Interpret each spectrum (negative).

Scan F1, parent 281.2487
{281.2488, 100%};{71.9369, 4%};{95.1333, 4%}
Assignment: Tentative composition C18H33O2-. A better scan would help confirm this. RT 1.0 min. Energy setting: 77.

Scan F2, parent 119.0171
{119.0172, 100%} (C4H7O2S- precursor);{76.9702, 65%} (CHO2S- (loss of C3H6));{60.9752, 12%} (CHOS- (loss of C3H6O));{101.0067, 6%} (C4H5OS- (loss of H2O));{59.9673, 4%};{94.9804, 4%}
Assignment: Tentative composition C4H7O2S-. Likely class: Sulfonyls. Estimated probability 0.51. The spectrum may be mixed. RT 1.0 min. Energy setting: 77.

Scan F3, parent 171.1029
{171.1029, 100%} (C9H15O3- precursor);{127.1136, 46%} (C8H15O- (loss of CO2));{162.9907, 34%}
Assignment: C9H15O3-; most likely C9H16O3 as [M-H]-. No structure assigned. A better scan would help confirm this. Estimated probability 0.91. The spectrum may be mixed. RT 1.0 min. Energy setting: 77.
Possible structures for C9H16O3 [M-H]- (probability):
  0.07 FA 9:1+1O, O=CCCCCCCCC(=O)O
  0.03 6-propionyl n-caproic acid, CCC(=O)CCCCCC(=O)O
  0.90 none of these

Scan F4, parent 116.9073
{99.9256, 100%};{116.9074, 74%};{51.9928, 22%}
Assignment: The ion is CCl3-. A better scan would help confirm this. RT 1.0 min. Energy setting: 77.

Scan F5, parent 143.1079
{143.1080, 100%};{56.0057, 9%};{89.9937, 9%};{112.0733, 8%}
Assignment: The ion is C8H15O2-. RT 1.0 min. Energy setting: 77.

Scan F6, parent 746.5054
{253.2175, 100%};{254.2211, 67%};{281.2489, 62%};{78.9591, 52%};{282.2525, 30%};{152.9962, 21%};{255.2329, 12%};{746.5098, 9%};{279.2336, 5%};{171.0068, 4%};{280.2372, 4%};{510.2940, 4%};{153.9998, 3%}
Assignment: Tentative composition C40H74O10P-. RT 1.1 min. Energy setting: 77.

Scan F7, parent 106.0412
{106.0414, 100%} (C5H4N3- precursor);{41.0146, 41%};{65.0147, 15%} (C3HN2- (loss of C2H3N));{42.9963, 6%}
Assignment: C5H4N3-; most likely C5H5N3 as [M-H]-. No structure assigned. Estimated probability 0.89. RT 1.1 min. Energy setting: 77.

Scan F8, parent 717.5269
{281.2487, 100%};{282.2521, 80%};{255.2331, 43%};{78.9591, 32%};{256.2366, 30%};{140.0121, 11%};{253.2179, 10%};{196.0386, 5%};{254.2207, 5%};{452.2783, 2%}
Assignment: Probably PE 34:1, C39H76NO8P, as [M-H]-. What was isolated is the M+1 isotope of that ion. Estimated probability 0.79. RT 1.1 min. Energy setting: 77.

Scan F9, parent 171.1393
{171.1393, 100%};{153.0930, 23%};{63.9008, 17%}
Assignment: The ion is C10H19O2-. A better scan would help confirm this. The spectrum may be mixed. RT 1.1 min. Energy setting: 77.

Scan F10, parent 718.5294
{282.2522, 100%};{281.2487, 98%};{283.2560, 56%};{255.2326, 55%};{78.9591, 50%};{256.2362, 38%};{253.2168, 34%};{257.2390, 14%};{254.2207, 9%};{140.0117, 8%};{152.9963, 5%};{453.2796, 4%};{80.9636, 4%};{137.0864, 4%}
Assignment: Tentative composition C39H75NO8P-. What was isolated is the M+2 isotope of that ion. Estimated probability 0.79. RT 1.1 min. Energy setting: 77.

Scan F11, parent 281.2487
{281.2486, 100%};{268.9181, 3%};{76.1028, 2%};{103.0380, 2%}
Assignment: The ion is C18H33O2-. May be an in-source fragment. RT 1.1 min. Energy setting: 77.

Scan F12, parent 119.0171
{119.0172, 100%} (C4H7O2S- precursor);{76.9701, 61%} (CHO2S- (loss of C3H6));{60.9753, 16%} (CHOS- (loss of C3H6O));{59.9674, 8%};{101.0067, 8%} (C4H5OS- (loss of H2O))
Assignment: Tentative composition C4H7O2S-. Likely class: Sulfonyls. Estimated probability 0.51. RT 1.1 min. Energy setting: 77.

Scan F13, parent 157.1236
{157.1235, 100%} (C9H17O2- precursor);{59.0140, 13%} (C2H3O2- (loss of C7H14));{142.8673, 3%}
Assignment: C9H17O2-; most likely C9H18O2 as [M-H]-. No structure assigned. A better scan would help confirm this. Estimated probability 0.82. RT 1.1 min. Energy setting: 77.

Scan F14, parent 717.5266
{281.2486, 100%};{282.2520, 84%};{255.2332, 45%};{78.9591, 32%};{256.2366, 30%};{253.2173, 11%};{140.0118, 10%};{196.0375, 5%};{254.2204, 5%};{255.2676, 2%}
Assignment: Probably PE 34:1, C39H76NO8P, as [M-H]-. What was isolated is the M+1 isotope of that ion. Estimated probability 0.79. RT 1.1 min. Energy setting: 77.

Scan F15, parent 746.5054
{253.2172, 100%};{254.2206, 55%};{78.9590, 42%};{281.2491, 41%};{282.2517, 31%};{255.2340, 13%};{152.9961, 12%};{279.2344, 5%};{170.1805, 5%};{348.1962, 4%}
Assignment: Tentative composition C40H74O10P-. RT 1.1 min. Energy setting: 77.

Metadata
Source: Escherichia coli
MS platform: Thermo Orbitrap Exploris 240
Sample: dose: 4x MIC; strain: clinical isolate; time: 4 h; material: bacterial cell pellet
Study: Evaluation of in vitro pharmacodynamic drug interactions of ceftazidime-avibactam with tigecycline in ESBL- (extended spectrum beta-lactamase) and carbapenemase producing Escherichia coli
